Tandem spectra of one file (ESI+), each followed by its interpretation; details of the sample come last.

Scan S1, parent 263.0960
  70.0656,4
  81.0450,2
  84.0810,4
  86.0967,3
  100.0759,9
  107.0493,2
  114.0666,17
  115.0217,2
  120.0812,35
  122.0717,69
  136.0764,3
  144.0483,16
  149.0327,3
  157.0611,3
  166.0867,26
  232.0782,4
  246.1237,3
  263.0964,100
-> By mass alone: 122.0717 C6H8N3+, 120.0812 C8H10N+, 84.0810 C5H10N+, 70.0656 C4H8N+. Possible markers: 120.0812 (phenylalanine immonium). Formula: undetermined. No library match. tR 31 s.

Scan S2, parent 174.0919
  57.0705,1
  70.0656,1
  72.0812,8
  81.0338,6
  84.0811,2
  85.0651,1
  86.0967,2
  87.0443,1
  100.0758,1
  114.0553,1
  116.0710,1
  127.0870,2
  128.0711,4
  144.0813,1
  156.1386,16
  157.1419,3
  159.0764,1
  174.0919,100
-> Tentative composition C11H12NO+. This spectrum alone may not be enough to confirm it. tR 40 s.

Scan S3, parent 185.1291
  70.0656,3
  72.0812,3
  86.0966,9 C5H12N+ (C4H5NO2 lost)
  89.0421,3
  98.0603,6 C5H8NO+ (C4H9NO lost)
  100.0759,8 C5H10NO+ (C4H7NO lost)
  114.9566,4
  117.9801,3
  125.1078,28 C7H13N2+ (C2H4O2 lost)
  126.0918,100 C7H12NO+ (C2H5NO lost)
  127.0951,9
  128.1074,4 C7H14NO+ (C2H3NO lost)
  140.0712,3
  143.1183,14 C7H15N2O+ (C2H2O lost)
  145.1340,4
  163.9404,3
  170.0802,3
  185.1291,22 precursor
-> Ion C9H17N2O2+, likely [M+H]+ of C9H16N2O2; structure open. Estimated probability 0.85. tR 43 s.
Ranked candidates for C9H16N2O2 [M+H]+: 44% N-[3-(2-oxopyrrolidin-1-yl)propyl]acetamide, CC(=O)NCCCN1CCCC1=O; 56% not listed

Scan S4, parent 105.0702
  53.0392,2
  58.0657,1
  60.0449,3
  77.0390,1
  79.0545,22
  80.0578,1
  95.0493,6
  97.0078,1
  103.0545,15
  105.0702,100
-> Ion formula C8H9+; adduct and structure open. May be an in-source fragment. tR 44 s.

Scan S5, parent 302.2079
  70.0656,10 C4H8N+
  72.0812,52 C4H10N+
  84.0811,10 C5H10N+
  86.0967,84 C5H12N+
  87.0555,12 C3H7N2O+
  114.0918,7 C6H12NO+
  116.0710,12 C5H10NO2+
  127.0506,7 C5H7N2O2+
  132.1025,7 C6H14NO2+
  140.1076,10 C8H14NO+
  158.1179,34 C8H16NO2+
  159.1132,100 C7H15N2O2+
  168.1023,8 C9H14NO2+
  185.1655,48 C10H21N2O+
  187.1084,25 C8H15N2O3+
  189.1241,10 C8H17N2O3+
  213.1603,19 C11H21N2O2+ (C3H7NO2 lost)
  219.9693,7
-> Tentatively Val-Ala-Ile, CCC(C)C(NC(=O)C(C)NC(=O)C(N)C(C)C)C(=O)O or a related isomer (C14H27N3O4, [M+H]+). Likely class: Polypeptides. Estimated probability 0.50. tR 49 s.

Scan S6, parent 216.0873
  70.0655,18 C4H8N+ pyrrolinium (proline/pyrrolidine immonium)
  72.0812,12 C4H10N+
  84.0447,5 C4H6NO+
  93.0701,4
  96.0445,25 C5H6NO+
  114.0375,7
  116.0709,5 C5H10NO2+
  121.0652,100 C8H9O+ (CH5NO4 lost)
  122.0685,9
  130.0504,10 C5H8NO3+ (C4H6O2 lost)
  138.0918,4
  148.0609,6 C5H10NO4+ (C4H4O lost)
  152.1073,4
  170.0815,7 C8H12NO3+ (CH2O2 lost)
  181.0865,3
  189.0699,3
  198.0768,35 C9H12NO4+ (H2O lost)
  198.1131,10
-> Likely Succinyl-L-proline, O=C(O)CCC(=O)N1CCCC1C(=O)O (C9H13NO5, [M+H]+). Estimated probability 0.85. tR 50 s.
Ranked candidates for C9H13NO5 [M+H]+: 85% Succinyl-L-proline, O=C(O)CCC(=O)N1CCCC1C(=O)O; 15% not listed

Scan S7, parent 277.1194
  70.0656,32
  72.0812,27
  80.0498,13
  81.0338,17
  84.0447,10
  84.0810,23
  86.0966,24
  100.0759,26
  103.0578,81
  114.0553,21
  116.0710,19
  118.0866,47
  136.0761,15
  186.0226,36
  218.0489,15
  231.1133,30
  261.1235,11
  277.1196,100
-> Mass differences fit CH2O2 to 231.1133. By mass alone: 136.0761 C8H10NO+, 118.0866 C5H12NO2+, 116.0710 C5H10NO2+, 114.0553 C5H8NO2+, 100.0759 C5H10NO+, 86.0966 C5H12N+, 84.0810 C5H10N+, 84.0447 C4H6NO+, 81.0338 C5H5O+, 80.0498 C5H6N+, 72.0812 C4H10N+, 70.0656 C4H8N+. Possible markers: 136.0761 (tyrosine immonium), 86.0966 (leucine or isoleucine immonium), 84.0810 (lysine or pipecolate immonium). Formula: undetermined. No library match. tR 53 s.

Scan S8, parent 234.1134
  72.0812,86 C4H10N+
  73.0845,37
  74.0604,18 C3H8NO+
  84.0811,11 C5H10N+
  86.0967,100 C5H12N+
  87.1000,49
  88.1034,13
  104.0530,8
  120.0812,17 C8H10N+
  132.1025,10
  164.0744,14
  170.9144,10
  181.0864,10 C10H13O3+ (C3H3N lost)
  188.9250,7
  193.9308,52
  211.9411,17
  217.0978,9
  234.1131,33 precursor
-> Tentative composition C13H16NO3+. Estimated probability 0.59. tR 54 s.

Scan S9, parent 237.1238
  68.0499,4
  84.0446,20 C4H6NO+
  96.0446,3
  114.0553,43 C5H8NO2+
  118.0866,3
  120.0812,81 C8H10N+
  121.0844,7
  142.0503,79 C6H8NO3+ (C6H9N lost)
  143.0536,4
  148.0762,3
  164.0708,14 C9H10NO2+ (C3H7NO lost)
  166.0866,100 C9H12NO2+ (C3H5NO lost)
  167.0899,11
  170.0450,4
  191.1185,6 C11H15N2O+ (CH2O2 lost)
  192.0661,41 C10H10NO3+ (C2H7N lost)
  192.1024,3
  237.1235,7 precursor
-> Tentatively Ala-phe, CC(N)C(=O)NC(Cc1ccccc1)C(=O)O or a related isomer (C12H16N2O3, [M+H]+). Likely class: Carboxylic acids and derivatives. Estimated probability 0.53. tR 61 s.
Ranked candidates for C12H16N2O3 [M+H]+: 10% Ala-phe, CC(N)C(=O)NC(Cc1ccccc1)C(=O)O; 90% not listed

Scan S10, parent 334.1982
  70.0656,17 C4H8N+
  74.0604,47 C3H8NO+
  84.0446,18 C4H6NO+
  86.0967,31 C5H12N+
  112.0761,19 C6H10NO+
  116.0710,16 C5H10NO2+
  130.0868,100 C6H12NO2+
  132.1025,20 C6H14NO2+
  144.0812,18 C10H10N+
  157.0975,39 C7H13N2O2+
  159.0920,42 C10H11N2+
  170.0606,13 C11H8NO+
  175.1083,77 C7H15N2O3+
  180.1025,23 C10H14NO2+
  203.1035,68 C8H15N2O4+
  233.1502,23 C10H21N2O4+
  272.1610,31 C12H22N3O4+ (C2H6O2 lost)
  317.1136,25
-> Tentatively Thr-Thr-Leu, CC(C)CC(NC(=O)C(NC(=O)C(N)C(C)O)C(C)O)C(=O)O or a related isomer (C14H27N3O6, [M+H]+). Estimated probability 0.51. tR 68 s.
Ranked candidates for C14H27N3O6 [M+H]+: 15% Thr-Thr-Leu, CC(C)CC(NC(=O)C(NC(=O)C(N)C(C)O)C(C)O)C(=O)O; 11% Thr-Thr-Ile, CCC(C)C(NC(=O)C(NC(=O)C(N)C(C)O)C(C)O)C(=O)O; 74% not listed

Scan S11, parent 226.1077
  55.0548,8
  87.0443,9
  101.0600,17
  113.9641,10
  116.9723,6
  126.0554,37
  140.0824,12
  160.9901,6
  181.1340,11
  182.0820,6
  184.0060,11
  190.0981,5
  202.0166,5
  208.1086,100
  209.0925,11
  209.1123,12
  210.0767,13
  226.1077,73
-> Tentative composition C11H16NO4+. tR 70 s.

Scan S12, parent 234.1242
  58.0657,8 C3H8N+
  72.0812,38 C4H10N+
  73.0845,12
  74.0604,11 C3H8NO+
  81.0338,11 C5H5O+
  84.0810,5 C5H10N+
  86.0967,7 C5H12N+
  107.0494,21 C7H7O+
  113.9641,7
  162.1028,10 C9H12N3+ (C3H4O2 lost)
  164.1074,39 C10H14NO+ (C2H2N2O lost)
  170.9146,14
  188.9253,8
  193.9307,60
  211.9411,18
  211.9644,9
  218.0925,19 C11H12N3O2+ (CH4 lost)
  234.1239,100 precursor
-> Tentative composition C12H16N3O2+. This spectrum alone may not be enough to confirm it. Estimated probability 0.84. tR 71 s.

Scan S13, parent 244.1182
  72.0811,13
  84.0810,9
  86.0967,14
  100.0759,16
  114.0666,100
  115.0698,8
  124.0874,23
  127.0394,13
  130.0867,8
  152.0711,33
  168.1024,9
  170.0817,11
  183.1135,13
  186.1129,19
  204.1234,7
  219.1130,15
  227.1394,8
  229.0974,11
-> Ion formula C11H18NO5+; adduct and structure open. This scan alone may not settle the call. tR 71 s.

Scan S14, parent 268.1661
  70.0655,29 C4H8N+
  72.0812,12 C4H10N+
  84.0810,28 C5H10N+
  86.0968,14 C5H12N+
  114.0917,18 C6H12NO+
  142.0869,19 C7H12NO2+
  166.0866,13 C9H12NO2+
  176.1076,23 C11H14NO+ (C2H8N2O2 lost)
  204.1027,18 C12H14NO2+ (CH8N2O lost)
  208.0694,23
  209.1290,100 C11H17N2O2+ (C2H5NO lost)
  210.1327,12
  222.1127,14 C12H16NO3+ (CH6N2 lost)
  226.1554,40 C11H20N3O2+ (C2H2O lost)
  227.0664,15
  251.1395,13 C13H19N2O3+ (NH3 lost)
  255.0615,44
  268.1662,70 precursor
-> Tentative composition C13H22N3O3+. Estimated probability 0.88. tR 73 s.

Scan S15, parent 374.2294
  70.0655,8 C4H8N+
  72.0812,9 C4H10N+
  84.0811,8 C5H10N+
  86.0967,100 C5H12N+
  87.1000,5
  102.0553,6 C4H8NO2+
  132.1024,7 C6H14NO2+
  141.0663,5 C6H9N2O2+
  143.1185,5 C7H15N2O+
  148.0609,7 C5H10NO4+
  185.1655,7 C10H21N2O+
  187.0718,5 C7H11N2O4+
  189.1239,10 C8H17N2O3+
  199.1812,38 C11H23N2O+
  200.1403,5 C9H18N3O2+
  200.1847,5
  227.1759,11 C12H23N2O2+
  261.1450,7 C11H21N2O5+
-> Ion C17H32N3O6+, likely [M+H]+ of C17H31N3O6; structure open. Estimated probability 0.98. tR 74 s.
Ranked candidates for C17H31N3O6 [M+H]+: 11% Leu-Leu-Glu, CC(C)CC(N)C(=O)NC(CC(C)C)C(=O)NC(CCC(=O)O)C(=O)O; 6% Ile-Leu-Glu, CCC(C)C(N)C(=O)NC(CC(C)C)C(=O)NC(CCC(=O)O)C(=O)O; 4% Ile-Ile-Glu, CCC(C)C(N)C(=O)NC(C(=O)NC(CCC(=O)O)C(=O)O)C(C)CC; 79% not listed

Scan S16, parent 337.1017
  70.0656,15 C4H8N+
  72.0812,29 C4H10N+
  84.0810,22 C5H10N+
  86.0967,13 C5H12N+
  116.0710,14 C5H10NO2+
  120.0812,62 C8H10N+
  127.0507,33 C5H7N2O2+
  129.1028,23 C6H13N2O+
  136.0763,18 C8H10NO+
  145.0613,11 C5H9N2O3+
  166.0867,50 C9H12NO2+
  173.0563,11 C6H9N2O4+
  182.0817,12 C9H12NO3+
  192.1136,20
  193.1173,13
  221.1289,9
  249.0850,22 C10H14N2NaO4+ (C3H4O3 lost)
  337.1014,100 precursor
-> Ion C13H18N2NaO7+, likely [M+Na]+ of C13H18N2O7; structure open. Another ion of the same compound would help confirm this. Estimated probability 0.85. tR 75 s.

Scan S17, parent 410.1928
  70.0656,9 C4H8N+
  72.0812,38 C4H10N+
  84.0446,19 C4H6NO+
  84.0810,22 C5H10N+
  86.0966,34 C5H12N+
  102.0552,12 C4H8NO2+
  116.0710,20 C5H10NO2+
  120.0813,22 C8H10N+
  130.0867,13 C6H12NO2+
  136.0763,100 C8H10NO+
  165.0551,31 C9H9O3+
  181.0980,12 C9H13N2O2+
  182.0819,53 C9H12NO3+
  183.1134,37 C9H15N2O2+
  201.1242,62 C9H17N2O3+
  211.1077,11 C10H15N2O3+
  249.1608,30 C14H21N2O2+
  298.1011,9
-> Tentatively Glu-Val-Tyr, CC(C)C(NC(=O)C(N)CCC(=O)O)C(=O)NC(Cc1ccc(O)cc1)C(=O)O or a related isomer (C19H27N3O7, [M+H]+). Likely class: Polypeptides. Estimated probability 0.52. tR 75 s.
Ranked candidates for C19H27N3O7 [M+H]+: 5% Leu-Asp-Tyr, CC(C)CC(N)C(=O)NC(CC(=O)O)C(=O)NC(Cc1ccc(O)cc1)C(=O)O; 4% Asp-Leu-Tyr, CC(C)CC(NC(=O)C(N)CC(=O)O)C(=O)NC(Cc1ccc(O)cc1)C(=O)O; 3% Glu-Val-Tyr, CC(C)C(NC(=O)C(N)CCC(=O)O)C(=O)NC(Cc1ccc(O)cc1)C(=O)O; 88% not listed

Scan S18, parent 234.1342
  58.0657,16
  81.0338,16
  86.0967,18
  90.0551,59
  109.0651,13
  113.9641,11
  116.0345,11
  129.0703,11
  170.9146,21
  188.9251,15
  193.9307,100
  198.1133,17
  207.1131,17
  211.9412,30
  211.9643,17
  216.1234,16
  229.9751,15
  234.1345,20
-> Tentative composition C10H20NO5+. This spectrum alone may not be enough to confirm it. tR 78 s.

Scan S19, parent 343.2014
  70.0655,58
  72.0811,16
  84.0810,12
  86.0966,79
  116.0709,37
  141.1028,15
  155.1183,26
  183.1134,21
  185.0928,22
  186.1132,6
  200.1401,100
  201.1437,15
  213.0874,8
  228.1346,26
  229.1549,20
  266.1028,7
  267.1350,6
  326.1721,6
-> By mass alone: 155.1183 C8H15N2O+, 141.1028 C7H13N2O+, 116.0709 C5H10NO2+, 86.0966 C5H12N+, 84.0810 C5H10N+, 72.0811 C4H10N+, 70.0655 C4H8N+. Possible markers: 86.0966 (leucine or isoleucine immonium), 70.0655 (proline immonium). Formula: undetermined. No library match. tR 79 s.

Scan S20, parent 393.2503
  70.0656,5 C4H8N+
  72.0812,15 C4H10N+
  84.0810,59 C5H10N+
  85.0844,3
  86.0967,7 C5H12N+
  101.1076,6 C5H13N2+
  116.0710,4
  120.0811,3
  129.1027,100 C6H13N2O+
  130.1061,7
  144.0812,3
  149.0238,11 C8H5O3+
  150.0272,4
  166.0866,6 C9H12NO2+
  183.1498,10 C10H19N2O+
  211.1445,3
  228.1709,9 C11H22N3O2+
  393.2499,17 precursor
-> Likely Val-Lys-Phe, CC(C)C(N)C(=O)NC(CCCCN)C(=O)NC(Cc1ccccc1)C(=O)O or a close isomer (C20H32N4O4, [M+H]+). Likely class: Polypeptides. Estimated probability 0.73. tR 82 s.
Ranked candidates for C20H32N4O4 [M+H]+: 73% Val-Lys-Phe, CC(C)C(N)C(=O)NC(CCCCN)C(=O)NC(Cc1ccccc1)C(=O)O; 27% not listed

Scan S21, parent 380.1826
  70.0656,7 C4H8N+
  72.0812,54 C4H10N+
  74.0604,6 C3H8NO+
  84.0446,4
  84.0810,10 C5H10N+
  86.0966,8 C5H12N+
  110.0715,8 C5H8N3+
  120.0811,100 C8H10N+
  121.0844,9
  129.1028,4
  144.0812,13 C10H10N+
  216.0981,4 C8H14N3O4+
  219.1495,46 C13H19N2O+
  220.1530,5
  223.1557,6
  247.1445,10 C14H19N2O2+
  251.1509,4
  281.1135,12 C13H17N2O5+ (C5H9NO lost)
-> Tentatively Val-Phe-Asp, CC(C)C(N)C(=O)NC(Cc1ccccc1)C(=O)NC(CC(=O)O)C(=O)O or a related isomer (C18H25N3O6, [M+H]+). Likely class: Polypeptides. Estimated probability 0.62. tR 85 s.
Ranked candidates for C18H25N3O6 [M+H]+: 62% Val-Phe-Asp, CC(C)C(N)C(=O)NC(Cc1ccccc1)C(=O)NC(CC(=O)O)C(=O)O; 38% not listed

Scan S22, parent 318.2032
  70.0655,18 C4H8N+
  72.0812,47 C4H10N+
  74.0604,24 C3H8NO+
  84.0811,37 C5H10N+
  86.0967,94 C5H12N+
  110.0718,24 C5H8N3+
  116.0710,21 C5H10NO2+
  128.1075,19 C7H14NO+
  134.0817,41 C5H12NO3+
  136.0764,15 C8H10NO+
  143.1184,21 C7H15N2O+
  157.1341,46 C8H17N2O+
  173.1289,32 C8H17N2O2+
  201.1239,29 C9H17N2O3+
  236.9849,100
  254.9957,49
  260.0009,32
  301.1191,75
-> Tentative composition C14H28N3O5+. Another ion of the same compound would help confirm this. Estimated probability 0.55. tR 88 s.

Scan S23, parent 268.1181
  55.0548,10 C4H7+
  70.0655,13 C4H8N+
  84.0810,15 C5H10N+
  86.0966,9 C5H12N+
  96.0445,24 C5H6NO+
  101.0599,30 C5H9O2+
  110.0715,12
  120.0660,11 C4H10NO3+
  120.0812,60 C8H10N+
  121.0845,17
  122.0717,12
  123.0796,9
  129.1026,9
  136.0763,11 C8H10NO+
  160.0761,13 C10H10NO+
  168.0659,18 C8H10NO3+
  250.1079,13 C13H16NO4+ (H2O lost)
  268.1181,100 precursor
-> Ion C13H18NO5+, likely [M+H]+ of C13H17NO5; structure open. Estimated probability 0.83. tR 91 s.

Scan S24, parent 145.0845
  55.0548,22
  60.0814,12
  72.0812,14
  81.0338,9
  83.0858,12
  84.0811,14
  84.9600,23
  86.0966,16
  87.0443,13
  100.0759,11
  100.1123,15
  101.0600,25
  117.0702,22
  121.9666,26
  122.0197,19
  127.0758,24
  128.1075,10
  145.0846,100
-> By mass alone: 127.0758 C7H11O2+, 101.0600 C5H9O2+, 100.0759 C5H10NO+, 87.0443 C4H7O2+, 84.0811 C5H10N+, 83.0858 C6H11+, 72.0812 C4H10N+. Possible markers: 84.0811 (lysine or pipecolate immonium). Formula: undetermined. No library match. tR 93 s.

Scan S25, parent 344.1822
  70.0656,52 C4H8N+
  72.0811,14 C4H10N+
  84.0811,9 C5H10N+
  86.0967,41 C5H12N+
  116.0710,100 C5H10NO2+
  117.0744,8
  129.1026,11 C6H13N2O+
  141.1029,6 C7H13N2O+
  144.0813,7 C10H10N+
  156.1022,6 C8H14NO2+
  177.0552,8 C10H9O3+
  183.1135,6 C9H15N2O2+
  185.0926,6 C8H13N2O3+
  200.1402,6 C9H18N3O2+
  201.1241,48 C9H17N2O3+
  202.1275,7
  229.1190,10 C10H17N2O4+
  247.1116,8
-> Tentatively Asp-Ile-Pro, CCC(C)C(NC(=O)C(N)CC(=O)O)C(=O)N1CCCC1C(=O)O or a related isomer (C15H25N3O6, [M+H]+). Likely class: Carboxylic acids and derivatives. Estimated probability 0.55. tR 94 s.
Ranked candidates for C15H25N3O6 [M+H]+: 55% Asp-Ile-Pro, CCC(C)C(NC(=O)C(N)CC(=O)O)C(=O)N1CCCC1C(=O)O; 5% Asp-Leu-Pro, CC(C)CC(NC(=O)C(N)CC(=O)O)C(=O)N1CCCC1C(=O)O; 40% not listed

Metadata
Source: Homo sapiens
MS platform: Q Exactive
Material: feces
Method: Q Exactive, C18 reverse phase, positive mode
Extract: methanol-water (1:1)
Treatment: omnivore diet
Material form: lyophilized
Study: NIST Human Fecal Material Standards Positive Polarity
